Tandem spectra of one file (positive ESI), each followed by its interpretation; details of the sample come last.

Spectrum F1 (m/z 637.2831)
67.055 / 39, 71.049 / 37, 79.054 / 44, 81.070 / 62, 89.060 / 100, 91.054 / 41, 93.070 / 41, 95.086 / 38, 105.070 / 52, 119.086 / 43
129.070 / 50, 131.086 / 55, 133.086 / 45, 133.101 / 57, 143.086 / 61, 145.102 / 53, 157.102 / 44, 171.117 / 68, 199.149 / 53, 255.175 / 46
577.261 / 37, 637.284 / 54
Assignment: Ion formula probably C30H46NaO13+. Confidence 0.56. RT = 333 s.
Fragment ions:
637.284 precursor
577.261 C28H42NaO11+ (loss of C2H4O2)
255.175 C18H23O+
199.149 C15H19+
171.117 C13H15+
157.102 C12H13+
145.102 C11H13+
143.086 C11H11+
131.086 C10H11+
129.070 C10H9+
119.086 C9H11+
105.070 C8H9+
95.086 C7H11+
93.070 C7H9+
91.054 C7H7+
89.060 C4H9O2+
81.070 C6H9+
79.054 C6H7+
71.049 C4H7O+
67.055 C5H7+

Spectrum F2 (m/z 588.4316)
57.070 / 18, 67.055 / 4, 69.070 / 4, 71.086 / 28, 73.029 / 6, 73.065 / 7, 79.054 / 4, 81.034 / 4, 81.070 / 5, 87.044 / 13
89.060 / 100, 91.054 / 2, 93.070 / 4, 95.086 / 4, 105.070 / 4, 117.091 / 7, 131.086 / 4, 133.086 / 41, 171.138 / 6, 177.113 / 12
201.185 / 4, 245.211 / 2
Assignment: Low-mass fragments fit 171.138 C10H19O2+, 117.091 C6H13O2+, 89.060 C4H9O2+, 87.044 C4H7O2+, 81.070 C6H9+, 73.065 C4H9O+, 73.029 C3H5O2+, 71.086 C5H11+, 57.070 C4H9+. RT = 333 s

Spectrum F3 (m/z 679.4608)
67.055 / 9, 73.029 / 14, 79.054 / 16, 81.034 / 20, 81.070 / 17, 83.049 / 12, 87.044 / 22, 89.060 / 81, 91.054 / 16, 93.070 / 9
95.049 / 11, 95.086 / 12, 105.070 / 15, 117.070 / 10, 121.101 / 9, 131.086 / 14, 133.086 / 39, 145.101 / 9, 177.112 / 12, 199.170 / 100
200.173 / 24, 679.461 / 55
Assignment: Tentatively PPG (11), CC(O)COC(C)COC(C)COC(C)COC(C)COC(C)COC(C)COC(C)COC(C)COC(C)COC(C)CO (C33H68O12, [M+Na]+). Another ion of the same compound would help confirm this. Confidence 0.57. RT = 334 s.
Fragment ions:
679.461 precursor
199.170 C12H23O2+
145.101 C11H13+
131.086 C10H11+
121.101 C9H13+
117.070 C9H9+
105.070 C8H9+
95.086 C7H11+
95.049 C6H7O+
93.070 C7H9+
91.054 C7H7+
89.060 C4H9O2+
87.044 C4H7O2+
83.049 C5H7O+
81.070 C6H9+
81.034 C5H5O+
79.054 C6H7+
73.029 C3H5O2+
67.055 C5H7+

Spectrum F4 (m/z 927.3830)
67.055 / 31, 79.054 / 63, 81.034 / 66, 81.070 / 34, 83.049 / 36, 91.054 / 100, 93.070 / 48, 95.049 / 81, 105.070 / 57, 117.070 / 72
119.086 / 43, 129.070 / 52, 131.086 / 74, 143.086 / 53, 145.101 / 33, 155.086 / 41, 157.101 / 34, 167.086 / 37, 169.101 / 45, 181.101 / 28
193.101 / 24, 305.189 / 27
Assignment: Low-mass fragments fit 169.101 C13H13+, 157.101 C12H13+, 155.086 C12H11+, 145.101 C11H13+, 143.086 C11H11+, 131.086 C10H11+, 129.070 C10H9+, 119.086 C9H11+, 117.070 C9H9+, 105.070 C8H9+, 95.049 C6H7O+, 93.070 C7H9+, 91.054 C7H7+, 83.049 C5H7O+, 81.070 C6H9+, 81.034 C5H5O+, 79.054 C6H7+, 67.055 C5H7+. RT = 335 s

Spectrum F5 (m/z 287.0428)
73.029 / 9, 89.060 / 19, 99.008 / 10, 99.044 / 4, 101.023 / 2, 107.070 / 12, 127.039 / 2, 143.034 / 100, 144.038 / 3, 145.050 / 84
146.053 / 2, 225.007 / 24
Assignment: C8H15O9S+; most likely C8H14O9S as [M+H]+. No structure assigned. Confidence 0.71. RT = 335 s.
Fragment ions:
225.007 C6H9O7S+ (loss of C2H6O2)
145.050 C6H9O4+
143.034 C6H7O4+
107.070 C4H11O3+
99.008 C4H3O3+
89.060 C4H9O2+
73.029 C3H5O2+
Candidates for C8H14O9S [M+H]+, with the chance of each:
34% 4-[2-(2-hydroxyethoxy)ethoxy]-4-oxo-3-sulfobutanoic acid, O=C(O)CC(C(=O)OCCOCCO)S(=O)(=O)O
22% 4-[2-(2-hydroxyethoxy)ethoxy]-4-oxo-2-sulfobutanoic acid, O=C(CC(C(=O)O)S(=O)(=O)O)OCCOCCO
44% something else

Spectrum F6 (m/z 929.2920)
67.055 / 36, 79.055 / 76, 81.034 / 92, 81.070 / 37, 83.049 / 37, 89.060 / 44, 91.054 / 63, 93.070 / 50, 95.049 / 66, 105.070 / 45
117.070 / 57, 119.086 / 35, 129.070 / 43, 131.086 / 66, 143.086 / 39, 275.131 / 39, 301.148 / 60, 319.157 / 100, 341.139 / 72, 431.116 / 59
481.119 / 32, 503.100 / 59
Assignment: Low-mass fragments fit 143.086 C11H11+, 131.086 C10H11+, 129.070 C10H9+, 119.086 C9H11+, 117.070 C9H9+, 105.070 C8H9+, 93.070 C7H9+, 91.054 C7H7+, 89.060 C4H9O2+, 83.049 C5H7O+, 81.070 C6H9+, 81.034 C5H5O+, 79.055 C6H7+, 67.055 C5H7+. RT = 335 s

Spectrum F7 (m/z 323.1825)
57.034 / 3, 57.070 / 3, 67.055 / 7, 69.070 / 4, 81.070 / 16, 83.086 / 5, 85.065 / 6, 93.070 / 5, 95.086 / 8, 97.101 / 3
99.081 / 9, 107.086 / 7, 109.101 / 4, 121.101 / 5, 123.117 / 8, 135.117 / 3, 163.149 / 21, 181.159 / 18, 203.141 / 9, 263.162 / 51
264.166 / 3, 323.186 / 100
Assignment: Precursor loses C2H4O2 to 263.162. Low-mass fragments fit 163.149 C12H19+, 135.117 C10H15+, 123.117 C9H15+, 121.101 C9H13+, 109.101 C8H13+, 107.086 C8H11+, 99.081 C6H11O+, 97.101 C7H13+, 95.086 C7H11+, 93.070 C7H9+, 85.065 C5H9O+, 83.086 C6H11+, 81.070 C6H9+, 69.070 C5H9+, 67.055 C5H7+, 57.070 C4H9+, 57.034 C3H5O+. Candidate ion formulas, none certain: C16H28NaO5+, score 0.11. RT = 335 s

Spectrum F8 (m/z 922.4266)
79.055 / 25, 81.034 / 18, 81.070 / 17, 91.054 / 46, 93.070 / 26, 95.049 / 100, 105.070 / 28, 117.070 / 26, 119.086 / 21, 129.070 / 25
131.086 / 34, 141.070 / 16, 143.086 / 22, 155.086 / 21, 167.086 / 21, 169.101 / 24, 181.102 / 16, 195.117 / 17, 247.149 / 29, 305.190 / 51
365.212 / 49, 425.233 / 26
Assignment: Low-mass fragments fit 169.101 C13H13+, 155.086 C12H11+, 143.086 C11H11+, 141.070 C11H9+, 131.086 C10H11+, 129.070 C10H9+, 119.086 C9H11+, 117.070 C9H9+, 105.070 C8H9+, 95.049 C6H7O+, 93.070 C7H9+, 91.054 C7H7+, 81.070 C6H9+, 81.034 C5H5O+, 79.055 C6H7+. RT = 335 s

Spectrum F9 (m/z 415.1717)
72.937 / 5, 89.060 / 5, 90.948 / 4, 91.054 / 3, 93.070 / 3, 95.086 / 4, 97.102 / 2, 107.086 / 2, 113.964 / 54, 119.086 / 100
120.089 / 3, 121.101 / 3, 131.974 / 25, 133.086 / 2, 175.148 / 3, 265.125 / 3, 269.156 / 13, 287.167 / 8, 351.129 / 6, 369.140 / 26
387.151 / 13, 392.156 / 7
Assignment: Low-mass fragments fit 119.086 C9H11+. Candidate ion formulas, none certain: C19H31N2O4S2+, score 0.08. RT = 336 s

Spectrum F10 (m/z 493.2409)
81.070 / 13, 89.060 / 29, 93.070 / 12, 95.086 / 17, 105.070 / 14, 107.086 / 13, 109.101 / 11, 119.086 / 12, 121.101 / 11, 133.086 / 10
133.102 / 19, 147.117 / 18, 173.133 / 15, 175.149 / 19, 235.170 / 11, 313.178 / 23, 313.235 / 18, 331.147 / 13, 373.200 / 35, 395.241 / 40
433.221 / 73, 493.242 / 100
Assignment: C24H38NaO9+; most likely C24H38O9 as [M+Na]+. No structure assigned. Confidence 0.84. RT = 336 s.
Fragment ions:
493.242 precursor
433.221 C22H34NaO7+ (loss of C2H4O2)
313.235 C16H34NaO4+
313.178 C18H26NaO3+
235.170 C15H23O2+
175.149 C13H19+
173.133 C13H17+
147.117 C11H15+
121.101 C9H13+
119.086 C9H11+
109.101 C8H13+
107.086 C8H11+
105.070 C8H9+
95.086 C7H11+
93.070 C7H9+
89.060 C4H9O2+
81.070 C6H9+

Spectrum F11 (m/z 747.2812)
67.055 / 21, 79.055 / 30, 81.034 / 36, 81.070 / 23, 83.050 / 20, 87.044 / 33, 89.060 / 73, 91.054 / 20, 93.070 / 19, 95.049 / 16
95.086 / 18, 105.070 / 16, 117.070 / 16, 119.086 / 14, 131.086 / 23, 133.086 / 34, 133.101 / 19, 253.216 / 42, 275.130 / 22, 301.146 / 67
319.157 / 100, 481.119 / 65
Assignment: Low-mass fragments fit 131.086 C10H11+, 119.086 C9H11+, 117.070 C9H9+, 105.070 C8H9+, 95.086 C7H11+, 95.049 C6H7O+, 93.070 C7H9+, 91.054 C7H7+, 89.060 C4H9O2+, 87.044 C4H7O2+, 83.050 C5H7O+, 81.070 C6H9+, 81.034 C5H5O+, 79.055 C6H7+, 67.055 C5H7+. Candidate ion formulas, none certain: C32H47N2O18+, score 0.20. RT = 336 s

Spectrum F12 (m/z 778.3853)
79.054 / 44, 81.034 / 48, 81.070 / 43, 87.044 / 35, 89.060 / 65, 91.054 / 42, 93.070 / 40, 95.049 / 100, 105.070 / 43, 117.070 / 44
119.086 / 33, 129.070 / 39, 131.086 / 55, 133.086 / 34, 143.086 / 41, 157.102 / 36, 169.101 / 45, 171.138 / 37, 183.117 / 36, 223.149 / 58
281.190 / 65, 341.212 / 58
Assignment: Ion formula probably C36H60NO17+. Confidence 0.61. RT = 336 s.
Fragment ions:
341.212 C22H29O3+
281.190 C20H25O+
223.149 C17H19+
183.117 C14H15+
171.138 C10H19O2+
169.101 C13H13+
157.102 C12H13+
143.086 C11H11+
131.086 C10H11+
129.070 C10H9+
119.086 C9H11+
117.070 C9H9+
105.070 C8H9+
95.049 C6H7O+
93.070 C7H9+
91.054 C7H7+
89.060 C4H9O2+
87.044 C4H7O2+
81.070 C6H9+
81.034 C5H5O+
79.054 C6H7+

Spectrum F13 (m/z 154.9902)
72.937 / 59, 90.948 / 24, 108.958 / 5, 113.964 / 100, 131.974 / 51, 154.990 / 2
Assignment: Reads as inorganic or metal-containing ion. Confidence 0.80. RT = 337 s

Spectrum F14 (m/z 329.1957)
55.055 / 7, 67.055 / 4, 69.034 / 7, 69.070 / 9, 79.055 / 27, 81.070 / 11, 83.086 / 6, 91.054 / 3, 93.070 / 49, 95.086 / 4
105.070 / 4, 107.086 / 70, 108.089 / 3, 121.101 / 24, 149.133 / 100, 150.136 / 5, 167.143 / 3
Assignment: C17H29O6+; most likely C17H28O6 as [M+H]+. No structure assigned. Class: Carboxylic acids and derivatives. Confidence 0.88. RT = 337 s.
Fragment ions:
149.133 C11H17+
121.101 C9H13+
107.086 C8H11+
95.086 C7H11+
93.070 C7H9+
83.086 C6H11+
81.070 C6H9+
79.055 C6H7+
69.070 C5H9+
69.034 C4H5O+
55.055 C4H7+

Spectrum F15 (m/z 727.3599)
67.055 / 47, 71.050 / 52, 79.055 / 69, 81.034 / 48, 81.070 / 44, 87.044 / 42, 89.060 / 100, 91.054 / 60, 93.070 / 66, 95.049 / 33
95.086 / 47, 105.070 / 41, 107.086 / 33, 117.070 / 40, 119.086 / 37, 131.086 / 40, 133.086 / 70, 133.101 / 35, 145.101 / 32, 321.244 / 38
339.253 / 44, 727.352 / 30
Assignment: Low-mass fragments fit 145.101 C11H13+, 131.086 C10H11+, 119.086 C9H11+, 117.070 C9H9+, 107.086 C8H11+, 105.070 C8H9+, 95.086 C7H11+, 93.070 C7H9+, 91.054 C7H7+, 89.060 C4H9O2+, 87.044 C4H7O2+, 81.070 C6H9+, 81.034 C5H5O+, 79.055 C6H7+, 71.050 C4H7O+, 67.055 C5H7+. Candidate ion formulas, none certain: C29H59O20+, score 0.45; C30H55N4O16+, score 0.13. RT = 337 s

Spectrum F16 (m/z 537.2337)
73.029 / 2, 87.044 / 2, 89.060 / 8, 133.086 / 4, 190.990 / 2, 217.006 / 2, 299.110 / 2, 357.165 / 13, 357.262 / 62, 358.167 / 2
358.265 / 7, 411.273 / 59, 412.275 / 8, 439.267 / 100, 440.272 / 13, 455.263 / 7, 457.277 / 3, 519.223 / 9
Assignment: C22H42NaO11S+; most likely C22H42O11S as [M+Na]+. No structure assigned. Class: Fatty Acyls. Confidence 0.75. RT = 337 s.
Fragment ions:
519.223 C22H40NaO10S+ (loss of H2O)
455.263 C22H40NaO8+ (loss of H2O3S)
439.267 C22H40NaO7+ (loss of H2O4S)
411.273 C21H40NaO6+
357.262 C18H38NaO5+
89.060 C4H9O2+
Candidates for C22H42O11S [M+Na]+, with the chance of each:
10% CCCCCCCCCCOCCOCCOCCOCCOC(=O)CC(C(=O)O)S(=O)(=O)O (in silico)
6% CCCCCCCCCCOCCOCCOCCOCCOC(=O)C(CC(=O)O)S(=O)(=O)O (in silico)
4% O=C(CC(C(=O)O)S(=O)(=O)O)OCCCCCCCCCCCCOCCOCCOCCO
80% something else

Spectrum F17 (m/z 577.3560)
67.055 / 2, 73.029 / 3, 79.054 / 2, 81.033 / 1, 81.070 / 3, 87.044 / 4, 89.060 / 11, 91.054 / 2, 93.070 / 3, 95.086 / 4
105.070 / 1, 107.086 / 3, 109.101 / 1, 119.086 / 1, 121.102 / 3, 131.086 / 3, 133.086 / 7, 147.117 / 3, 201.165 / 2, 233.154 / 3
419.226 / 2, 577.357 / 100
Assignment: C27H54NaO11+; most likely C27H54O11 as [M+Na]+. No structure assigned. Another ion of the same compound would help confirm this. Confidence 0.70. RT = 338 s.
Fragment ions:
577.357 precursor
419.226 C18H36NaO9+
233.154 C15H21O2+
201.165 C15H21+
147.117 C11H15+
131.086 C10H11+
121.102 C9H13+
119.086 C9H11+
109.101 C8H13+
107.086 C8H11+
105.070 C8H9+
95.086 C7H11+
93.070 C7H9+
91.054 C7H7+
89.060 C4H9O2+
87.044 C4H7O2+
81.070 C6H9+
81.033 C5H5O+
79.054 C6H7+
73.029 C3H5O2+
67.055 C5H7+

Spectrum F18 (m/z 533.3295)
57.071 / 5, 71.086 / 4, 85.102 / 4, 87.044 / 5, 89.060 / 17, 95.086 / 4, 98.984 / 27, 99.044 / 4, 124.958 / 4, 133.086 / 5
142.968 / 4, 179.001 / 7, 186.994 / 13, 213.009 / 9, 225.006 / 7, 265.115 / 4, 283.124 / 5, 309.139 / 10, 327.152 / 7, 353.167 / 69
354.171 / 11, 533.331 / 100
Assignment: Low-mass fragments fit 99.044 C5H7O2+, 95.086 C7H11+, 89.060 C4H9O2+, 87.044 C4H7O2+, 85.102 C6H13+, 71.086 C5H11+, 57.071 C4H9+. RT = 338 s

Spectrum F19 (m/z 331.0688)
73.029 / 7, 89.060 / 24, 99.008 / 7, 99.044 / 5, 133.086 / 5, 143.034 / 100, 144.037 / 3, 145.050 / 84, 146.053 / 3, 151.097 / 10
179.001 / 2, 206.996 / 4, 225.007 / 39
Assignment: C10H19O10S+; most likely C10H18O10S as [M+H]+. No structure assigned. Confidence 0.89. RT = 339 s.
Fragment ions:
225.007 C6H9O7S+
151.097 C6H15O4+
145.050 C6H9O4+
143.034 C6H7O4+
99.044 C5H7O2+
99.008 C4H3O3+
89.060 C4H9O2+
73.029 C3H5O2+
Candidates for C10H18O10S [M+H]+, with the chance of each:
31% O=C(CC(C(=O)O)S(=O)(=O)O)OCCOCCOCCO
13% O=C(O)CC(C(=O)OCCOCCOCCO)S(=O)(=O)O (in silico)
56% something else

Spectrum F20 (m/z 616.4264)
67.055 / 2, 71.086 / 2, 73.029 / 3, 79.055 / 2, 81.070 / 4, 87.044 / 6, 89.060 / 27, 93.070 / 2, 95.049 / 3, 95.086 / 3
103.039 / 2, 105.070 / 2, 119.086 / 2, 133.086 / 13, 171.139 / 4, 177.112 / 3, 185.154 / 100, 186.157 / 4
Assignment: Tentatively CCCCCCCCC(=O)OCCOCCOCCOCCOCCOCCOCCOCCOCCOCCO (C29H58O12, [M+NH4]+). Class: Fatty Acyls. Confidence 0.62. RT = 340 s.
Fragment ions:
185.154 C11H21O2+
89.060 C4H9O2+
87.044 C4H7O2+
81.070 C6H9+
Candidates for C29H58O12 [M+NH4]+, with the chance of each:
62% CCCCCCCCC(=O)OCCOCCOCCOCCOCCOCCOCCOCCOCCOCCO
38% something else

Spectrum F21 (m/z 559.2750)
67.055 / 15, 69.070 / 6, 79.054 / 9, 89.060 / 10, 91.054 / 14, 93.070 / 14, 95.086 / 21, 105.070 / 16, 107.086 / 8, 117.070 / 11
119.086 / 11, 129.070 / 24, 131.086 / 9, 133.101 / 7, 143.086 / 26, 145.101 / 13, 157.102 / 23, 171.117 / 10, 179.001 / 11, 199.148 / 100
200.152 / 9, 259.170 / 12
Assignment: Ion formula probably C27H43O12+. Confidence 0.70. RT = 340 s.
Fragment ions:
259.170 C17H23O2+
199.148 C15H19+
171.117 C13H15+
157.102 C12H13+
145.101 C11H13+
143.086 C11H11+
131.086 C10H11+
129.070 C10H9+
119.086 C9H11+
117.070 C9H9+
107.086 C8H11+
105.070 C8H9+
95.086 C7H11+
93.070 C7H9+
91.054 C7H7+
89.060 C4H9O2+
79.054 C6H7+
69.070 C5H9+
67.055 C5H7+

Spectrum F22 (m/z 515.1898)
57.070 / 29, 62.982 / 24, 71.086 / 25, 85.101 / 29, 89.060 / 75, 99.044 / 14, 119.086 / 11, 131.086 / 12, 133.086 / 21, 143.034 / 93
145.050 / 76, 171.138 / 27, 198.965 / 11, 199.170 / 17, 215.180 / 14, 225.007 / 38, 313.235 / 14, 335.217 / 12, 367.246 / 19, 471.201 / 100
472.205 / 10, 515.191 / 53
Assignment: Precursor loses CO2 to 471.201. Low-mass fragments fit 131.086 C10H11+, 119.086 C9H11+, 89.060 C4H9O2+, 85.101 C6H13+, 71.086 C5H11+, 57.070 C4H9+. RT = 340 s

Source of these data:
MS platform: Q Exactive
Method: C18 RP-UHPLC Q Exactive positive
Run type: blank
Study: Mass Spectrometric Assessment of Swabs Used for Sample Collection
